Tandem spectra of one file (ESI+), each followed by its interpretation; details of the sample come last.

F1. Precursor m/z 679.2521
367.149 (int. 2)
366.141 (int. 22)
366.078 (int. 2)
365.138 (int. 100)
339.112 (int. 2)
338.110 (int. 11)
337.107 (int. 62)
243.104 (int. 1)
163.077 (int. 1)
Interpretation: Tentative formulas, best first: C40H39O10+, score 0.16. Eluted at 45 s.

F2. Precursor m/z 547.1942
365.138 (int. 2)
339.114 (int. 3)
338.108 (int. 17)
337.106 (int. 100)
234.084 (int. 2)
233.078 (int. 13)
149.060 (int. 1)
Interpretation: Tentative formulas, best first: C26H31N2O11+, score 0.10. Eluted at 49 s.

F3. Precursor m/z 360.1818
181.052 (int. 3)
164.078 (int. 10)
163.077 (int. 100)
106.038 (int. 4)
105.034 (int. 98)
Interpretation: [M+NH4]+ of C20H22O5; best candidate, uncertain: Di(propylene glycol) dibenzoate, CC(COCC(C)OC(=O)c1ccccc1)OC(=O)c1ccccc1. Class: Benzene and substituted derivatives. Eluted at 72 s.
Peak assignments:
- 105.034 = C7H5O+
- 163.077 = C10H11O2+
Chance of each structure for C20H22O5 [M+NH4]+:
- Di(propylene glycol) dibenzoate, CC(COCC(C)OC(=O)c1ccccc1)OC(=O)c1ccccc1 0.63
- 2-(2-benzoyloxypropoxy)propyl benzoate, CC(COC(=O)c1ccccc1)OCC(C)OC(=O)c1ccccc1 0.14
- 2-(1-benzoyloxypropan-2-yloxy)propyl benzoate, CC(COC(=O)c1ccccc1)OC(C)COC(=O)c1ccccc1 0.06
- 3-(3-benzoyloxypropoxy)propyl benzoate, O=C(OCCCOCCCOC(=O)c1ccccc1)c1ccccc1 0.04
- none of these 0.13

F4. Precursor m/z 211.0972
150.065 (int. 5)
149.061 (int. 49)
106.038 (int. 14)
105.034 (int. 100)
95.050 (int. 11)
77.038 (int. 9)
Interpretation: Likely 2-(2-Hydroxyethoxy)ethyl benzoate, O=C(OCCOCCO)c1ccccc1 (C11H14O4, [M+H]+). Class: Benzene and substituted derivatives. Eluted at 74 s.
Peak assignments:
- 77.038 = C6H5+ phenyl
- 95.050 = C6H7O+
- 105.034 = C7H5O+ benzoyl
- 149.061 = C9H9O2+ (C2H6O2 lost)
Chance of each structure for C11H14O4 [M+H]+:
- 2-(2-Hydroxyethoxy)ethyl benzoate, O=C(OCCOCCO)c1ccccc1 0.75
- none of these 0.25

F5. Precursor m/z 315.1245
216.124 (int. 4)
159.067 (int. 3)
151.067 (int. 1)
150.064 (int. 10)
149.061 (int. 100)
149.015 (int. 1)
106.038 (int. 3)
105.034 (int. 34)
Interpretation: Likely Diethylene glycol dibenzoate, O=C(OCCOCCOC(=O)c1ccccc1)c1ccccc1 or a close isomer (C18H18O5, [M+H]+). Eluted at 98 s.
Peak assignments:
- 105.034 = C7H5O+
- 149.061 = C9H9O2+
Chance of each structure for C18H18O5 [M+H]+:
- Diethylene glycol dibenzoate, O=C(OCCOCCOC(=O)c1ccccc1)c1ccccc1 0.48
- none of these 0.52

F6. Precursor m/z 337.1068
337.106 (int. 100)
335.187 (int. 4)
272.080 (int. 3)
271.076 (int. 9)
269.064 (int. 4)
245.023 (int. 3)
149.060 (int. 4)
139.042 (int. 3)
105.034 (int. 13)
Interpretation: Likely Diethylene glycol dibenzoate, O=C(OCCOCCOC(=O)c1ccccc1)c1ccccc1 (C18H18O5, [M+Na]+). A better scan would help confirm this. Eluted at 98 s.
Peak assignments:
- 105.034 = C7H5O+ benzoyl
- 149.060 = C9H9O2+
- 337.106 = C18H18NaO5+ (precursor)
Chance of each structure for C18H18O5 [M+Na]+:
- Diethylene glycol dibenzoate, O=C(OCCOCCOC(=O)c1ccccc1)c1ccccc1 0.76
- none of these 0.24

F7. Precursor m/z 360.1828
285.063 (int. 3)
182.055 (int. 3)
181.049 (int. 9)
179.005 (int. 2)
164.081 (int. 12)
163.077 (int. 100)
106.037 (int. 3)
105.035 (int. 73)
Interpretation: [M+NH4]+ of C20H22O5; best candidate, uncertain: Di(propylene glycol) dibenzoate, CC(COCC(C)OC(=O)c1ccccc1)OC(=O)c1ccccc1. Class: Benzene and substituted derivatives. Eluted at 103 s.
Peak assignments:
- 105.035 = C7H5O+
- 163.077 = C10H11O2+
- 181.049 = C9H9O4+
Chance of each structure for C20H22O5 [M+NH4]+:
- Di(propylene glycol) dibenzoate, CC(COCC(C)OC(=O)c1ccccc1)OC(=O)c1ccccc1 0.63
- 2-(2-benzoyloxypropoxy)propyl benzoate, CC(COC(=O)c1ccccc1)OCC(C)OC(=O)c1ccccc1 0.14
- 2-(1-benzoyloxypropan-2-yloxy)propyl benzoate, CC(COC(=O)c1ccccc1)OC(C)COC(=O)c1ccccc1 0.06
- 3-(3-benzoyloxypropoxy)propyl benzoate, O=C(OCCCOCCCOC(=O)c1ccccc1)c1ccccc1 0.04
- none of these 0.13

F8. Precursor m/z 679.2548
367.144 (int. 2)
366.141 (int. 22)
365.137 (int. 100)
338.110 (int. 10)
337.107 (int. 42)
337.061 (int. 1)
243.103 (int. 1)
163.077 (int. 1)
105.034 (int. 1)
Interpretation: Tentative formulas, best first: C28H43N2O17+, score 0.08. Eluted at 110 s.

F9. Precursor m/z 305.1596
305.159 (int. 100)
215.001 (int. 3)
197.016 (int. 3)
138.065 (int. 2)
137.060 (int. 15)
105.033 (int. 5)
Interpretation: [M+Na]+ of C12H26O7; best candidate, uncertain: Hexaethylene glycol, OCCOCCOCCOCCOCCOCCO. Another ion of the same compound would help confirm this. Eluted at 121 s.
Peak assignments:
- 137.060 = C8H9O2+
- 305.159 = C12H26NaO7+ (precursor)

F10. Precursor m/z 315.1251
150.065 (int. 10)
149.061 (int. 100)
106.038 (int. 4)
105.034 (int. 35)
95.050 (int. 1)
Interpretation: Likely Diethylene glycol dibenzoate, O=C(OCCOCCOC(=O)c1ccccc1)c1ccccc1 or a close isomer (C18H18O5, [M+H]+). Eluted at 130 s.
Peak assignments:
- 105.034 = C7H5O+
- 149.061 = C9H9O2+
Chance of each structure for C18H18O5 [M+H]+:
- Diethylene glycol dibenzoate, O=C(OCCOCCOC(=O)c1ccccc1)c1ccccc1 0.48
- none of these 0.52

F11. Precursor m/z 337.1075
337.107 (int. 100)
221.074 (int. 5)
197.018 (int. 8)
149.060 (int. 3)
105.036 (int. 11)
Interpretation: Tentative composition C18H18NaO5+. A better scan would help confirm this. Eluted at 131 s.

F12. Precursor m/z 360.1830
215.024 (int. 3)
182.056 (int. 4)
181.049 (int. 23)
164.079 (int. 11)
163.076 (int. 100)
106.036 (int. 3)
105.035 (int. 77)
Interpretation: [M+NH4]+ of C20H22O5; best candidate, uncertain: Di(propylene glycol) dibenzoate, CC(COCC(C)OC(=O)c1ccccc1)OC(=O)c1ccccc1. Class: Benzene and substituted derivatives. Eluted at 136 s.
Peak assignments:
- 105.035 = C7H5O+
- 163.076 = C10H11O2+
- 181.049 = C9H9O4+
Chance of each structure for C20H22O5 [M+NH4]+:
- Di(propylene glycol) dibenzoate, CC(COCC(C)OC(=O)c1ccccc1)OC(=O)c1ccccc1 0.62
- 2-(2-benzoyloxypropoxy)propyl benzoate, CC(COC(=O)c1ccccc1)OCC(C)OC(=O)c1ccccc1 0.14
- 2-(1-benzoyloxypropan-2-yloxy)propyl benzoate, CC(COC(=O)c1ccccc1)OC(C)COC(=O)c1ccccc1 0.06
- 3-(3-benzoyloxypropoxy)propyl benzoate, O=C(OCCCOCCCOC(=O)c1ccccc1)c1ccccc1 0.04
- none of these 0.14

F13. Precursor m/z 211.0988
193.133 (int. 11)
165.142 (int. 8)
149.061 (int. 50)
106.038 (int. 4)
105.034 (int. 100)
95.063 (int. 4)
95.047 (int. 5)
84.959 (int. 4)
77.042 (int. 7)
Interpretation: Likely 2-(2-Hydroxyethoxy)ethyl benzoate, O=C(OCCOCCO)c1ccccc1 (C11H14O4, [M+H]+). Class: Benzene and substituted derivatives. Eluted at 138 s.
Peak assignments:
- 105.034 = C7H5O+ benzoyl
- 149.061 = C9H9O2+ (C2H6O2 lost)
Chance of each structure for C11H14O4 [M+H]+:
- 2-(2-Hydroxyethoxy)ethyl benzoate, O=C(OCCOCCO)c1ccccc1 0.79
- none of these 0.21

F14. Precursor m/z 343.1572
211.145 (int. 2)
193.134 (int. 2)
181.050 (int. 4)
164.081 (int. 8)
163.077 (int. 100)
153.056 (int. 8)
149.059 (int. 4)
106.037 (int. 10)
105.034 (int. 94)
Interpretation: [M+H]+ of C20H22O5; best candidate, uncertain: Di(propylene glycol) dibenzoate, CC(COCC(C)OC(=O)c1ccccc1)OC(=O)c1ccccc1. Class: Benzene and substituted derivatives. Eluted at 139 s.
Peak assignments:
- 105.034 = C7H5O+
- 153.056 = C8H9O3+
- 163.077 = C10H11O2+
Chance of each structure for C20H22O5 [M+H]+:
- Di(propylene glycol) dibenzoate, CC(COCC(C)OC(=O)c1ccccc1)OC(=O)c1ccccc1 0.60
- 2-(2-benzoyloxypropoxy)propyl benzoate, CC(COC(=O)c1ccccc1)OCC(C)OC(=O)c1ccccc1 0.11
- 3-(3-benzoyloxypropoxy)propyl benzoate, O=C(OCCCOCCCOC(=O)c1ccccc1)c1ccccc1 0.10
- 2-(1-benzoyloxypropan-2-yloxy)propyl benzoate, CC(COC(=O)c1ccccc1)OC(C)COC(=O)c1ccccc1 0.09
- none of these 0.10

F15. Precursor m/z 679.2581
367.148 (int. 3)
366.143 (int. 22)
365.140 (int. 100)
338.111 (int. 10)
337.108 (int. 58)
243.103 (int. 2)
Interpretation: Tentative formulas, best first: C33H43O15+, score 0.31; C31H44NaO15+, score 0.10. Eluted at 143 s.

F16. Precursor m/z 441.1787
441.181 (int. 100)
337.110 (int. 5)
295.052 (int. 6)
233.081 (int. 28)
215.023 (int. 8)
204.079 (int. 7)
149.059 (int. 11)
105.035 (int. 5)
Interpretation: Tentative formulas, best first: C22H25N4O6+, score 0.16. Eluted at 154 s.

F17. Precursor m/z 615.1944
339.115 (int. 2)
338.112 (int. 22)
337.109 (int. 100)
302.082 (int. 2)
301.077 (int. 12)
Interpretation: Tentative composition C26H40NaO11S2+. Another ion of the same compound would help confirm this. Eluted at 155 s.

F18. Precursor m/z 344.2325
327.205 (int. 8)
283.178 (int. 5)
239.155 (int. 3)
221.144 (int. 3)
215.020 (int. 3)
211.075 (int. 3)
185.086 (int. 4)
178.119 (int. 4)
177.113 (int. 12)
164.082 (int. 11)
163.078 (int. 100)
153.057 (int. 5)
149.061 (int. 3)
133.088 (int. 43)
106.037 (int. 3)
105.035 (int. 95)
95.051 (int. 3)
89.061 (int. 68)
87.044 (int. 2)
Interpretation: Tentative composition C14H34NO8+. Eluted at 156 s.
Peak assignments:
- 89.061 = C4H9O2+
- 105.035 = C7H5O+
- 133.088 = C6H13O3+
- 153.057 = C8H9O3+
- 177.113 = C8H17O4+
- 283.178 = C12H27O7+ (C2H7NO lost)
- 327.205 = C14H31O8+ (NH3 lost)

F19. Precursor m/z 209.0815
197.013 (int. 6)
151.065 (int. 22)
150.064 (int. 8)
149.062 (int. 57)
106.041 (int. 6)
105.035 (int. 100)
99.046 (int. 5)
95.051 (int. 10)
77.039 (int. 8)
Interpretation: Ion C11H13O4+, likely [M+H]+ of C11H12O4; structure open. Eluted at 158 s.
Peak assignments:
- 77.039 = C6H5+
- 95.051 = C6H7O+
- 99.046 = C5H7O2+
- 105.035 = C7H5O+

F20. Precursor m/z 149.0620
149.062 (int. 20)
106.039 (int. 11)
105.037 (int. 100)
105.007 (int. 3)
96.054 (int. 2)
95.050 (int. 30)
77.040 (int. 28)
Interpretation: Tentative formulas, best first: C6H13O2S+, score 0.40. Eluted at 161 s.

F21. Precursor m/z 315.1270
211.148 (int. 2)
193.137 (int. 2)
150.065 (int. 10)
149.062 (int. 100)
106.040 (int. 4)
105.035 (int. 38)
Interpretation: Likely Diethylene glycol dibenzoate, O=C(OCCOCCOC(=O)c1ccccc1)c1ccccc1 or a close isomer (C18H18O5, [M+H]+). Eluted at 161 s.
Peak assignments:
- 105.035 = C7H5O+
- 149.062 = C9H9O2+
Chance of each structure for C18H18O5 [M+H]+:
- Diethylene glycol dibenzoate, O=C(OCCOCCOC(=O)c1ccccc1)c1ccccc1 0.48
- none of these 0.52

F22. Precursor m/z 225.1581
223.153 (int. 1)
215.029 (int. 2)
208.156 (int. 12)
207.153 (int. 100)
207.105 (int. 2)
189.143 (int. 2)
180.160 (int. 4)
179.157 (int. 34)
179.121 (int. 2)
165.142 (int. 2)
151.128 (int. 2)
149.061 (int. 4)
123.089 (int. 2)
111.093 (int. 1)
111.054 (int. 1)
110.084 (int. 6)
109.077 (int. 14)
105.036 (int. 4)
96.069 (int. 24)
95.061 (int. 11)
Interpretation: Tentative composition C12H21N2O2+. A better scan would help confirm this. Much of the strong signal is not assigned to this ion. Eluted at 165 s.

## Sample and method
Sample origin: Homo sapiens
MS platform: maXis
Preparation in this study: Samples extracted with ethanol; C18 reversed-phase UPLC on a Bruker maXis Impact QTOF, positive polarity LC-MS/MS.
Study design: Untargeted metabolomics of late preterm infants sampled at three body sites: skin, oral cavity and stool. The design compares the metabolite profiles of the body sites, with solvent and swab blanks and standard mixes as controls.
Clinical group: healthy late preterm infant
Material: oral cavity swab
Method: C18 RP-UPLC maXis Impact positive mode
Accession: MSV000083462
